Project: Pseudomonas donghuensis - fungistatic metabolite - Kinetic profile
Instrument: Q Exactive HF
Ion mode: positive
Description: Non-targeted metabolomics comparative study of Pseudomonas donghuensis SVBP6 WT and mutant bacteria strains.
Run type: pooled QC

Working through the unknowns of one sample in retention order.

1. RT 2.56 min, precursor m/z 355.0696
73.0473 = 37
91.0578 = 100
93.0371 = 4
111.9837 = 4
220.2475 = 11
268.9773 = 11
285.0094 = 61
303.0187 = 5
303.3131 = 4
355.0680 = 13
Likely siloxane background ion.

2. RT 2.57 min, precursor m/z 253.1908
57.0706 = 11 C4H9+
74.0969 = 82 C4H12N+
141.0546 = 3
162.0907 = 2
180.1017 = 100 C10H14NO2+ (C4H11N lost)
197.1172 = 6
Tentative composition C14H25N2O2+.

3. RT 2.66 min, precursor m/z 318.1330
108.1135 = 2
148.0753 = 3
150.0910 = 9 C9H12NO+
151.0986 = 9
163.0989 = 5
164.1064 = 9 C10H14NO+
172.1125 = 4 C12H14N+
174.0916 = 3
188.1064 = 6 C12H14NO+
200.1063 = 19 C13H14NO+
201.1125 = 3
206.1169 = 11 C12H16NO2+
216.0999 = 4
218.0818 = 4 C12H12NO3+
228.0645 = 6
228.1013 = 19 C14H14NO2+ (C3H6O3 lost)
244.0972 = 5 C14H14NO3+ (C3H6O2 lost)
246.0759 = 10 C13H12NO4+ (C4H8O lost)
246.1107 = 5
256.0961 = 10 C15H14NO3+ (C2H6O2 lost)
272.0913 = 79 C15H14NO4+ (C2H6O lost)
274.1074 = 27 C15H16NO4+ (C2H4O lost)
290.1021 = 100 C15H16NO5+ (C2H4 lost)
292.1175 = 7 C15H18NO5+ (C2H2 lost)
318.1333 = 5 C17H20NO5+ (precursor)
C17H20NO5+; most likely C17H19NO5 as [M+H]+. No structure assigned.

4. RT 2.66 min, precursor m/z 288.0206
65.0392 = 3
68.0500 = 12 C4H6N+
69.0534 = 7
92.0498 = 19 C6H6N+
93.0531 = 20
108.0446 = 50 C6H6NO+
109.0480 = 53
110.0601 = 4 C6H8NO+
111.0635 = 5
132.0138 = 5
133.0179 = 3
156.0112 = 86 C6H6NO2S+
157.0147 = 100
158.0066 = 11
159.0101 = 13 C4H5N3O2S+•
288.0203 = 10 C10H11ClN3O3S+ (precursor)
Composition C10H11ClN3O3S+; not identified further.

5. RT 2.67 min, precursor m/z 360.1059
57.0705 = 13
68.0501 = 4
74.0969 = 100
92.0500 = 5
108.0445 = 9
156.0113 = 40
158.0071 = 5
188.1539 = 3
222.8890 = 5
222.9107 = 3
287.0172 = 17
Low-mass fragments fit 108.0445 C6H6NO+, 74.0969 C4H12N+. Formula: undetermined. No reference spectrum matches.

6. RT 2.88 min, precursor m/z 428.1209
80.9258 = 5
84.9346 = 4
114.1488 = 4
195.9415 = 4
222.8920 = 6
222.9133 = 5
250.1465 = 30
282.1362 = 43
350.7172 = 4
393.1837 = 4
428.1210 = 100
Formula candidates: C17H23N3O8P+, score 0.20. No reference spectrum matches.

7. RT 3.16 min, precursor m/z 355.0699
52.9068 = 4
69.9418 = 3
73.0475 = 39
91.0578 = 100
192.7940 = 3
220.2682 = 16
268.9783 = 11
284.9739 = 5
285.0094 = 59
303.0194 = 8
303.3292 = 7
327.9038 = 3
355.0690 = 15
Likely siloxane background ion.

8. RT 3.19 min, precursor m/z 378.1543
162.0914 = 3
170.0817 = 5 C8H12NO3+
194.1176 = 12 C11H16NO2+
201.1148 = 9
222.9874 = 2
245.1033 = 3
255.0878 = 3
272.0915 = 16 C15H14NO4+
273.1010 = 4
290.1017 = 10 C15H16NO5+ (C4H8O2 lost)
332.1124 = 100 C17H18NO6+ (C2H6O lost)
350.1228 = 88 C17H20NO7+ (C2H4 lost)
Tentative composition C19H24NO7+.

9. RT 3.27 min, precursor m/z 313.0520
95.0606 = 2
102.0106 = 3
112.9789 = 3
122.0712 = 6 C6H8N3+
123.0791 = 3
124.0871 = 44 C6H10N3+
126.0102 = 7 C6H5ClN+
127.0186 = 3
142.0052 = 29 C6H5ClNO+
189.9723 = 28 C6H5ClNO2S+
204.0215 = 4 C11H7ClNO+
204.0436 = 100
211.0977 = 11 C12H11N4+
222.8967 = 3
313.0515 = 44 C12H14ClN4O2S+ (precursor)
Composition C12H14ClN4O2S+; not identified further.

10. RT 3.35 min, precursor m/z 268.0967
59.9150 = 3
103.8726 = 3
115.8784 = 3
184.1122 = 10 C13H14N+ (C3O3 lost)
212.1066 = 20 C14H14NO+ (C2O2 lost)
268.0966 = 100 C16H14NO3+ (precursor)
Composition C16H14NO3+; not identified further.
Candidates, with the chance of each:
  30% Coumarin 343, O=C(O)c1cc2cc3c4c(c2oc1=O)CCCN4CCC3 as [M+H-H2O]+
  4% 1-(4-methoxyphenyl)-4-phenylazetidine-2,3-dione, COc1ccc(N2C(=O)C(=O)C2c2ccccc2)cc1 as [M+H]+
  66% something else

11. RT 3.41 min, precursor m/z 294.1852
58.0658 = 100 C3H8N+
84.0812 = 47 C5H10N+
121.0647 = 4 C8H9O+
216.0929 = 7
221.1727 = 4
231.1169 = 8 C18H15+ (C2H9NO lost)
249.1264 = 13
276.1743 = 69 C20H22N+ (H2O lost)
294.1837 = 14 C20H24NO+ (precursor)
Tentatively E-10-Hydroxyamitriptyline, CN(C)CCC=C1c2ccccc2CC(O)c2ccccc21 (C20H23NO, [M+H]+). Likely class: Dibenzocycloheptenes.
Candidates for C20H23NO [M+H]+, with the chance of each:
  70% E-10-Hydroxyamitriptyline, CN(C)CCC=C1c2ccccc2CC(O)c2ccccc21
  7% CN(C)CCCC1(O)c2ccccc2C=Cc2ccccc21
  23% something else

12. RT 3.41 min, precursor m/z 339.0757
65.0390 = 4 C5H5+
66.9134 = 1
93.0339 = 8 C6H5O+
108.0444 = 3 C6H6NO+
120.0446 = 11 C7H6NO+
125.0584 = 2
126.0661 = 4 C5H8N3O+
127.0496 = 3 C5H7N2O2+
136.0392 = 14 C7H6NO2+
138.0547 = 3 C7H8NO2+
140.0455 = 3 C5H6N3O2+
148.0502 = 13 C7H6N3O+
150.0548 = 3
154.0610 = 32 C6H8N3O2+
155.0688 = 50 C6H9N3O2+•
156.0767 = 54 C6H10N3O2+
157.0480 = 5
162.0658 = 2
170.0555 = 2 C6H8N3O3+
184.0060 = 26 C7H6NO3S+
198.0215 = 6 C8H8NO3S+
201.0533 = 6
218.0226 = 6 C6H8N3O4S+
222.8952 = 2
222.9167 = 1
236.0327 = 3
258.0757 = 2
273.0978 = 17 C13H13N4O3+ (H2O2S lost)
303.3271 = 1
315.3928 = 1
339.0753 = 100 C13H15N4O5S+ (precursor)
[M+H]+ of C13H14N4O5S; a weak lead is COc1cc(NS(=O)(=O)c2ccc(NC=O)cc2)nc(OC)n1 or something close to it.
Candidates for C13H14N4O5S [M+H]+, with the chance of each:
  31% COc1cc(NS(=O)(=O)c2ccc(NC=O)cc2)nc(OC)n1
  6% COc1cc(OC)nc(NS(=O)(=O)c2ccc(NC=O)cc2)n1 (in silico)
  63% something else

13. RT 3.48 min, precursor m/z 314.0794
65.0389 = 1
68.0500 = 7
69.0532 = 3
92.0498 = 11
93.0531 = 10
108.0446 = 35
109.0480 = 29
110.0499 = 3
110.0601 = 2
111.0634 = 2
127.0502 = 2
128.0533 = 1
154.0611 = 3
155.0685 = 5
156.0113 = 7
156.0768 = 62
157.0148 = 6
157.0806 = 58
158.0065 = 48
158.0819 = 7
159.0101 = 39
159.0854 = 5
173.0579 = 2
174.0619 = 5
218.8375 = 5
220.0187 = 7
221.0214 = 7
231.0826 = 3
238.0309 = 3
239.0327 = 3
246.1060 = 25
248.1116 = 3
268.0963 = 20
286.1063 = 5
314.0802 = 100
Low-mass fragments fit 156.0768 C6H10N3O2+, 108.0446 C6H6NO+, 92.0498 C6H6N+, 68.0500 C4H6N+. Formula: undetermined. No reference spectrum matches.

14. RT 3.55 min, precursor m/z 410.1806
151.0982 = 9
153.0183 = 6 C7H5O4+
176.1065 = 6 C11H14NO+
178.0860 = 62 C10H12NO2+
188.1068 = 12 C12H14NO+
199.0229 = 7 C8H7O6+
200.1068 = 12 C13H14NO+
204.1017 = 48 C12H14NO2+
216.1006 = 7
219.1238 = 7
222.1113 = 12
222.9032 = 13
228.0671 = 7
228.1014 = 46 C14H14NO2+
237.1353 = 22 C13H19NO3+•
244.0962 = 8 C14H14NO3+
254.0801 = 15
256.0970 = 32
260.1286 = 12 C15H18NO3+
270.1111 = 7
272.0927 = 29
274.1438 = 8 C16H20NO3+
286.1062 = 7
300.0861 = 59
303.3325 = 7
304.1165 = 33 C13H20O8+•
306.1321 = 11
318.0982 = 7
318.1328 = 29 C17H20NO5+ (C3H8O3 lost)
332.1117 = 30
332.1477 = 10
346.1280 = 26 C18H20NO6+ (C2H8O2 lost)
350.1596 = 100 C18H24NO6+ (C2H4O2 lost)
364.1801 = 7
378.1539 = 20 C19H24NO7+ (CH4O lost)
382.1852 = 48 C19H28NO7+ (CO lost)
C20H28NO8+; most likely C20H27NO8 as [M+H]+. No structure assigned.

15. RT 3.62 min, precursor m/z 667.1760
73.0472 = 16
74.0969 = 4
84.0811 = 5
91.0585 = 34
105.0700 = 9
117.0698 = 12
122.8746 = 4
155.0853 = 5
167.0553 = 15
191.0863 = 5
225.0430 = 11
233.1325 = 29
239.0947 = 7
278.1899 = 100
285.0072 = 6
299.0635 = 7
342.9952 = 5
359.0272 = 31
Low-mass fragments fit 117.0698 C9H9+, 105.0700 C8H9+, 84.0811 C5H10N+. Formula: undetermined. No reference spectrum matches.

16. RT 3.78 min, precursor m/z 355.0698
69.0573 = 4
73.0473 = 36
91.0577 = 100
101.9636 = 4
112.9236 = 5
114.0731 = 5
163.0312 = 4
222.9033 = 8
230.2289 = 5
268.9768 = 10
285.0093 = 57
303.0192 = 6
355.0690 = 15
Likely siloxane background ion.
